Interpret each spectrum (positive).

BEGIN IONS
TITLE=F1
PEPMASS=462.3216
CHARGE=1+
462.3217 7 C27H44NO5+ precursor
291.2146 23
290.2114 100 C18H28NO2+
272.2010 14 C18H26NO+
259.1545 4
245.1392 6 C12H21O5+
170.1183 2
121.1015 2
95.0857 4
91.8887 8
83.0497 2
END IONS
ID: Tentative composition C27H44NO5+. (p = 0.60). Eluted at 4.2 min.

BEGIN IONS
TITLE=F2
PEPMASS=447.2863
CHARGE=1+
323.2054 15
322.2014 100 C18H28NO4+
304.1910 15 C18H26NO3+
279.0258 6
263.1832 8
262.1800 25 C16H24NO2+
242.9254 9
235.0709 7 C11H11N2O4+
189.1123 7 C9H17O4+
180.1018 7 C10H14NO2+
152.0569 9
149.0599 28 C9H9O2+
149.0235 12 C8H5O3+
135.1168 6 C10H15+
133.1017 8 C10H13+
128.9535 5
125.0965 7 C8H13O+
113.0597 7 C6H9O2+
107.0857 9 C8H11+
99.0439 6 C5H7O2+
98.0714 6
97.0549 6
89.0598 16
83.0857 10 C6H11+
END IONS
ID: Tentative composition C25H39N2O5+. (p = 0.51). Eluted at 4.3 min.

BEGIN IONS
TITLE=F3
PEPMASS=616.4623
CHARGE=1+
325.1531 7
315.1683 8
313.1522 17
202.0846 20
191.1585 5
176.9404 5
175.1332 10 C9H19O3+
126.9779 5
123.0804 6 C8H11O+
117.0911 32 C6H13O2+
93.0080 6
89.0598 9 C4H9O2+
81.8857 5
59.0496 100 C3H7O+
57.0340 6 C3H5O+
END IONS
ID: [M+NH4]+ of C30H62O11; best candidate, uncertain: PPG (10), CC(O)COC(C)COC(C)COC(C)COC(C)COC(C)COC(C)COC(C)COC(C)COC(C)CO. Likely class: Organooxygen compounds. (p = 0.64). Eluted at 4.5 min.
Chance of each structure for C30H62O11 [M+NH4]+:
- PPG (10), CC(O)COC(C)COC(C)COC(C)COC(C)COC(C)COC(C)COC(C)COC(C)COC(C)CO (64%)
- CC(O)COC(C)COC(C)COC(C)COC(C)COCC(C)OCC(C)OCC(C)OCC(C)OCC(C)O (9%)
- none of these (27%)

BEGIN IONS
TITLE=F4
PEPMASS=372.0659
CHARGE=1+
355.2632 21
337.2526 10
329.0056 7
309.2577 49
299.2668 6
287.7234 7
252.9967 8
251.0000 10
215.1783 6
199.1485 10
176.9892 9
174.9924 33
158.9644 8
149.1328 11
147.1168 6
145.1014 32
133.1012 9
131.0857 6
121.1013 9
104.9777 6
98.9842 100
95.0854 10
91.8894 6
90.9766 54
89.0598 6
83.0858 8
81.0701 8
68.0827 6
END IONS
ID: Reads as inorganic or metal-containing ion. A better scan would help confirm this. (p = 0.78). Eluted at 4.6 min.

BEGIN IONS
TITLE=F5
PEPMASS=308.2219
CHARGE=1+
308.2214 12 C18H30NO3+ precursor
291.2141 10
291.1947 9 C18H27O3+
290.2111 62 C18H28NO2+
268.9580 8
219.1622 8
193.1422 14
192.1385 100 C12H18NO+
164.1071 45 C10H14NO+
162.9226 9
151.0967 36
138.1282 9 C9H16N+
133.0863 10
125.0964 10 C8H13O+
107.0855 18 C8H11+
104.9531 8
99.0803 13 C6H11O+
97.1012 19 C7H13+
90.9766 21
89.0597 31
85.1013 20 C6H13+
83.0856 14 C6H11+
81.0701 14 C6H9+
80.0496 12 C5H6N+
71.0858 45 C5H11+
69.0701 12 C5H9+
67.0546 15 C5H7+
57.0703 27 C4H9+
END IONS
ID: Likely formula C18H29NO3 ([M+H]+, ion C18H30NO3+). (p = 0.89). Eluted at 5.2 min.

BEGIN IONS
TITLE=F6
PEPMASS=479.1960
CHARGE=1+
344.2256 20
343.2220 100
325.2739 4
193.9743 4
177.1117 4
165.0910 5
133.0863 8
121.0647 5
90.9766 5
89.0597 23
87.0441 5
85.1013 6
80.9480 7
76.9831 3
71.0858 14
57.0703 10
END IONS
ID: Fragments with one fitting formula: 133.0863 C6H13O3+, 89.0597 C4H9O2+, 85.1013 C6H13+, 71.0858 C5H11+, 57.0703 C4H9+. No formula scored well. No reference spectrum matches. Eluted at 5.6 min.

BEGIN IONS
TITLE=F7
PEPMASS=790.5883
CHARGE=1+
177.1122 9 C8H17O4+
133.0861 45 C6H13O3+
131.0708 3
117.0910 9 C6H13O2+
99.1168 2
90.0631 3
89.0597 100 C4H9O2+
87.0441 15 C4H7O2+
85.1012 23 C6H13+
73.0650 8 C4H9O+
71.0858 34 C5H11+
69.0701 4 C5H9+
57.0703 40 C4H9+
END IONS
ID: Likely formula C39H80O14 ([M+NH4]+, ion C39H84NO14+). Likely class: Organooxygen compounds. (p = 0.90). Eluted at 6.0 min.
Chance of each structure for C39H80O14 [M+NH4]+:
- CCCCCCCCCCCCCOCCOCCOCCOCCOCCOCCOCCOCCOCCOCCOCCOCCOCCO (26%)
- CC(C)CCCCCCCCCCOCCOCCOCCOCCOCCOCCOCCOCCOCCOCCOCCOCCOCCO (5%)
- none of these (69%)

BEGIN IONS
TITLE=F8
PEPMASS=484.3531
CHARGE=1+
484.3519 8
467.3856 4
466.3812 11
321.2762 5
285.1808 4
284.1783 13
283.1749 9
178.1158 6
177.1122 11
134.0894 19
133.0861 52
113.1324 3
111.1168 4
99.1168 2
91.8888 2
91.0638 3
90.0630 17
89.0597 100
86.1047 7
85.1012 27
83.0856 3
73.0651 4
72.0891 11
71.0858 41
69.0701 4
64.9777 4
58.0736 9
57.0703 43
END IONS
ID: Fragments with one fitting formula: 133.0861 C6H13O3+, 89.0597 C4H9O2+, 85.1012 C6H13+, 71.0858 C5H11+, 57.0703 C4H9+. No formula scored well. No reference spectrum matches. Eluted at 6.0 min.

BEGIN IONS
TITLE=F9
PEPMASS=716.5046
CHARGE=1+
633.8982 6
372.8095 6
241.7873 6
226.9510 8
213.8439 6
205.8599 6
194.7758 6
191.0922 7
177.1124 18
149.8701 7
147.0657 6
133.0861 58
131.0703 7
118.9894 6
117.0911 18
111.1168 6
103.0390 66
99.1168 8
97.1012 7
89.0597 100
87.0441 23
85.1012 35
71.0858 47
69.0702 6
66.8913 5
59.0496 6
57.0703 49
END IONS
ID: Fragments with one fitting formula: 147.0657 C6H11O4+, 133.0861 C6H13O3+, 131.0703 C6H11O3+, 117.0911 C6H13O2+, 111.1168 C8H15+, 103.0390 C4H7O3+, 99.1168 C7H15+, 97.1012 C7H13+, 89.0597 C4H9O2+, 87.0441 C4H7O2+, 85.1012 C6H13+, 71.0858 C5H11+, 69.0702 C5H9+, 59.0496 C3H7O+, 57.0703 C4H9+. No formula scored well. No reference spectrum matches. Eluted at 6.0 min.

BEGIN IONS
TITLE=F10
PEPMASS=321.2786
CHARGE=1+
321.2788 35 C21H37O2+ precursor
252.8763 9
185.8894 11
184.8892 100
149.1327 8 C11H17+
135.1171 10 C10H15+
133.1013 14 C10H13+
123.1171 14 C9H15+
121.1014 23 C9H13+
119.0857 11 C9H11+
113.0598 34 C6H9O2+
109.1012 29 C8H13+
107.0855 16 C8H11+
97.1012 9 C7H13+
96.0888 8
95.0855 63 C7H11+
93.0699 30 C7H9+
91.0542 18 C7H7+
89.0233 11
87.0441 34 C4H7O2+
83.0857 17 C6H11+
81.0700 55 C6H9+
81.0337 12 C5H5O+
79.0543 20 C6H7+
69.0702 36 C5H9+
69.0338 10 C4H5O+
67.0545 70 C5H7+
55.0547 13 C4H7+
END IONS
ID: The ion is C21H37O2+. (p = 1.00). Eluted at 6.2 min.

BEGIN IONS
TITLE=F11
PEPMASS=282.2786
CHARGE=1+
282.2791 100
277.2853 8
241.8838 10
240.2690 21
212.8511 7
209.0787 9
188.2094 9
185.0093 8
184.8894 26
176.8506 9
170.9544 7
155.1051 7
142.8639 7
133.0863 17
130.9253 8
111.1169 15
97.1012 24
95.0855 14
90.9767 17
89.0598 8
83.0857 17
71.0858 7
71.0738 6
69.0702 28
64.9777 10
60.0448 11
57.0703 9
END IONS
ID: The ion is C18H36NO+. Eluted at 6.6 min.

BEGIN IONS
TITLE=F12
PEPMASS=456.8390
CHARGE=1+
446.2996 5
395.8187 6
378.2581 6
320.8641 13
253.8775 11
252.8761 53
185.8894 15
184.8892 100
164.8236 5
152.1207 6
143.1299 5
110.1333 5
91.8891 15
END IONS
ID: Reads as inorganic or metal-containing ion. (p = 0.80). Eluted at 6.7 min.

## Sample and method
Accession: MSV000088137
